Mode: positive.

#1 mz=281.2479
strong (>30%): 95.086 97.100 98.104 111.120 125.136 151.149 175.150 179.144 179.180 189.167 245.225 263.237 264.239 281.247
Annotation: A weak lead: FA 18:2, C18H32O2, [M+H]+. RT = 373 s.
Peak assignments: 281.247 = C18H33O2+ (precursor); 263.237 = C18H31O+ loss of H2O; 245.225 = C18H29+ loss of 2 H2O; 179.180 = C13H23+ loss of C5H10O2; 179.144 = C12H19O+ loss of C6H14O; 151.149 = C11H19+ loss of C7H14O2; 97.100 = C7H13+ loss of C11H20O2; 95.086 = C7H11+ loss of C11H22O2

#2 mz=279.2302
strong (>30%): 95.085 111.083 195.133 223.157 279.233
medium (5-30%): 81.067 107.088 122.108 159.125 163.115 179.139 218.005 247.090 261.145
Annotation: The ion is C18H31O2+. A better scan would help confirm this. Some main peaks are unassigned, so the spectrum may be mixed. RT = 355 s

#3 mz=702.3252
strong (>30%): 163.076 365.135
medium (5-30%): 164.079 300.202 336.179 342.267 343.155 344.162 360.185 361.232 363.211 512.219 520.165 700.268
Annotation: Tentatively Di(propylene glycol) dibenzoate, CC(COCC(C)OC(=O)c1ccccc1)OC(=O)c1ccccc1 (C20H22O5, [2M+NH4]+). Likely class: Benzene and substituted derivatives. Another ion of the same compound would help confirm this. RT = 364 s.
Peak assignments: 520.165 = C28H26NO9+ loss of C12H22O; 363.211 = C28H27+; 360.185 = C13H30NO10+; 343.155 = C20H23O5+; 342.267 = C19H36NO4+; 163.076 = C10H11O2+

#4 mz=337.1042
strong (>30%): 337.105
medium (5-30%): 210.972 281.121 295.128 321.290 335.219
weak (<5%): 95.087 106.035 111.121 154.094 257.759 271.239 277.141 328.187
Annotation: Tentative composition C18H18NaO5+. Another ion of the same compound would help confirm this. RT = 365 s

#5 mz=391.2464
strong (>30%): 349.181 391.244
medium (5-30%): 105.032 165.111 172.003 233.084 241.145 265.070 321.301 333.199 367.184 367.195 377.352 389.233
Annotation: Tentative composition C21H36NaO5+. Another ion of the same compound would help confirm this. Some main peaks are unassigned, so the spectrum may be mixed. RT = 352 s

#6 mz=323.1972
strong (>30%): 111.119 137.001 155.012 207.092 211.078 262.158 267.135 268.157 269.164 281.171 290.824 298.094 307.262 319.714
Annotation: Tentative composition C15H32O5P+. A better scan would help confirm this. Some main peaks are unassigned, so the spectrum may be mixed. RT = 357 s

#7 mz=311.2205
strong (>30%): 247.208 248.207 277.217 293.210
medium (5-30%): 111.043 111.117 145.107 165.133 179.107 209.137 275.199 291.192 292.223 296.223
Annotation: Tentative composition C18H31O4+. Some main peaks are unassigned, so the spectrum may be mixed. RT = 358 s

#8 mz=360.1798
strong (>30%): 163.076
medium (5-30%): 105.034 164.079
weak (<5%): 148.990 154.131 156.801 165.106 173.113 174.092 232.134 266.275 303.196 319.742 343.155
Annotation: The ion is C20H26NO5+. A better scan would help confirm this. RT = 365 s.
Peak assignments: 163.076 = C10H11O2+ loss of C10H15NO3; 105.034 = C7H5O+

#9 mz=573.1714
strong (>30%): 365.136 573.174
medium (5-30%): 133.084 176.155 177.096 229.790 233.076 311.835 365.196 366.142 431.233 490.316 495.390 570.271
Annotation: The ion is C30H30NaO10+. Another ion of the same compound would help confirm this. RT = 371 s

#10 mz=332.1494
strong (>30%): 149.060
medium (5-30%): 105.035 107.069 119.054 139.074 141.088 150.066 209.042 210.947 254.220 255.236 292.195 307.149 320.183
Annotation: Tentative composition C18H22NO5+. RT = 358 s.
Peak assignments: 149.060 = C9H9O2+ loss of C9H13NO3; 107.069 = C4H11O3+; 105.035 = C7H5O+

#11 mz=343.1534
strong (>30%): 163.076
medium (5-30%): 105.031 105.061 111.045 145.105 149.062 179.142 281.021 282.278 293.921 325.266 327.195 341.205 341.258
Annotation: The ion is C20H23O5+. A better scan would help confirm this. Some main peaks are unassigned, so the spectrum may be mixed. RT = 353 s

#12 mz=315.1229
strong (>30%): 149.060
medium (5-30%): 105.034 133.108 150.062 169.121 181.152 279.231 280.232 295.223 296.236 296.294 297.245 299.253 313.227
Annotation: Tentatively Diethylene glycol dibenzoate, O=C(OCCOCCOC(=O)c1ccccc1)c1ccccc1 (C18H18O5, [M+H]+). RT = 356 s.
Chance of each structure for C18H18O5 [M+H]+: Diethylene glycol dibenzoate, O=C(OCCOCCOC(=O)c1ccccc1)c1ccccc1 (0.63); other (0.37)
Peak assignments: 149.060 = C9H9O2+ loss of C9H10O3; 105.034 = C7H5O+

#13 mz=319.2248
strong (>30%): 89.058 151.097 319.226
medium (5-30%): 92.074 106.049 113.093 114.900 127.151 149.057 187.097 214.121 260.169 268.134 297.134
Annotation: The ion is C18H32NaO3+. Another ion of the same compound would help confirm this. Some main peaks are unassigned, so the spectrum may be mixed. RT = 363 s

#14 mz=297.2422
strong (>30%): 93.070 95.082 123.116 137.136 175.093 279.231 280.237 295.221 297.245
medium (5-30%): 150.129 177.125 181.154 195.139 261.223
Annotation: The ion is C18H33O3+. Some main peaks are unassigned, so the spectrum may be mixed. RT = 346 s

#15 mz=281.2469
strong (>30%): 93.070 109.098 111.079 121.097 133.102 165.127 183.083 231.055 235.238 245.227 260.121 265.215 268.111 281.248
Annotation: Tentative composition C18H33O2+. Some main peaks are unassigned, so the spectrum may be mixed. RT = 349 s

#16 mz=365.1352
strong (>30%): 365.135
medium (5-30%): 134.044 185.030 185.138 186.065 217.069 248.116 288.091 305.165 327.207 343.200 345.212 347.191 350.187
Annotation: Tentative composition C20H22NaO5+. Another ion of the same compound would help confirm this. RT = 348 s

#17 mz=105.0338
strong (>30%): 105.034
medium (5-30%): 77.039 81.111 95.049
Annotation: Likely formula C7H4O ([M+H]+, ion C7H5O+). RT = 376 s.
Chance of each structure for C7H4O [M+H]+: bicyclo[3.1.0]hexa-1,3,5-triene-2-carbaldehyde, O=Cc1ccc2cc1-2 (0.09); bicyclo[2.2.1]hepta-1(6),3,5-trien-2-one, O=C1C=C2C=C=C1C2 (0.09); bicyclo[3.2.0]hepta-1,4,6-trien-3-one, O=c1cc2ccc-2c1 (0.08); bicyclo[2.2.1]hepta-1,3,5-trien-7-one, O=C1C2=CC=C1C=C2 (0.04); other (0.70)
Peak assignments: 105.034 = C7H5O+ (precursor); 77.039 = C6H5+ loss of CO

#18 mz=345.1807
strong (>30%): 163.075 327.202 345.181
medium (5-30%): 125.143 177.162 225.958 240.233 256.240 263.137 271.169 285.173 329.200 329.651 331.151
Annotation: Tentative composition C15H31NaO5P+. Another ion of the same compound would help confirm this. Some main peaks are unassigned, so the spectrum may be mixed. RT = 357 s

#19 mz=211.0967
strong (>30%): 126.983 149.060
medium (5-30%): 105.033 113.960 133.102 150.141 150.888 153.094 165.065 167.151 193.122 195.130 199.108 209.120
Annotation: Tentative composition C11H15O4+. Some main peaks are unassigned, so the spectrum may be mixed. RT = 355 s

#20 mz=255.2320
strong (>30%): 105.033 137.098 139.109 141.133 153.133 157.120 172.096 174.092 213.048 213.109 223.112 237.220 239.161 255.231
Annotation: Tentative composition C16H31O2+. Some main peaks are unassigned, so the spectrum may be mixed. RT = 348 s

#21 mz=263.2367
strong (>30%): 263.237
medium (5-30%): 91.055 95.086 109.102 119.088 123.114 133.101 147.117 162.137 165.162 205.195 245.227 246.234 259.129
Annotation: The ion is C18H31O+. RT = 376 s

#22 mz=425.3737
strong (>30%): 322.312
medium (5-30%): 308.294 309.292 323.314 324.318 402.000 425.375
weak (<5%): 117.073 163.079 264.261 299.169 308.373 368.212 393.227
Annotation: Tentative composition C25H49N2O3+. RT = 368 s.
Chance of each structure: CCCCCCCCC=CCCCCCCCC(=O)NCCC[N+](C)(C)CC(=O)[O-] as [M+H]+ (0.45); CCCCCCCCC=CCCCCCCCC(=O)NCCC[N+](C)(C)CC(=O)O as [M]+ (0.04); other (0.51)
Peak assignments: 425.375 = C25H49N2O3+ (precursor); 322.312 = C21H40NO+ loss of C4H9NO2; 309.292 = C19H37N2O+ loss of C6H12O2; 308.294 = C20H38NO+ loss of C5H11NO2

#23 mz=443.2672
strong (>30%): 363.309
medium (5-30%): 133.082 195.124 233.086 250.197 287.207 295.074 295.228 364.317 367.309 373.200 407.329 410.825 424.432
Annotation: The ion is C20H43O8S+. A better scan would help confirm this. RT = 368 s

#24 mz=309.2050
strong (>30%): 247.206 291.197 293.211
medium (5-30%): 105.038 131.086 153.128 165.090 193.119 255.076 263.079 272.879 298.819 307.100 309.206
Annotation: Tentative composition C18H29O4+. A better scan would help confirm this. Some main peaks are unassigned, so the spectrum may be mixed. RT = 356 s

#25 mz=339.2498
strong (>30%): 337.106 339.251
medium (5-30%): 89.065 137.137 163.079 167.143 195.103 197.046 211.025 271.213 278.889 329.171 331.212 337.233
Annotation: Tentative composition C18H36NaO4+. Another ion of the same compound would help confirm this. RT = 349 s

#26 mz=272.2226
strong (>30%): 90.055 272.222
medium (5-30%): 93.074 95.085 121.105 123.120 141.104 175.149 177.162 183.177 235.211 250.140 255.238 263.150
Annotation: The ion is C15H30NO3+. RT = 353 s

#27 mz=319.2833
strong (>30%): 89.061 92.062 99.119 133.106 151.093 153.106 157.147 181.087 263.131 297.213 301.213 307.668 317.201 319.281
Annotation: Tentative composition C18H39O4+. A better scan would help confirm this. Some main peaks are unassigned, so the spectrum may be mixed. RT = 360 s

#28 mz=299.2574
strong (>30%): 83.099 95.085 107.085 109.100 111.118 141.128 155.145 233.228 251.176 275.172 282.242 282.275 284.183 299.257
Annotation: The ion is C18H35O3+. A better scan would help confirm this. Some main peaks are unassigned, so the spectrum may be mixed. RT = 345 s

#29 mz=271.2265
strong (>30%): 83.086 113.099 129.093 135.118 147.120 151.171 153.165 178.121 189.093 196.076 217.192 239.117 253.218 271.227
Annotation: Tentative composition C16H31O3+. Some main peaks are unassigned, so the spectrum may be mixed. RT = 365 s

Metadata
Species: Homo sapiens
Acquired on: maXis (Bruker Daltonics maXis series)
Preparation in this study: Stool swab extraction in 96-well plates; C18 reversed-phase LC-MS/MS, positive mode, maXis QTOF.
Sample metadata: material: human stool
Study: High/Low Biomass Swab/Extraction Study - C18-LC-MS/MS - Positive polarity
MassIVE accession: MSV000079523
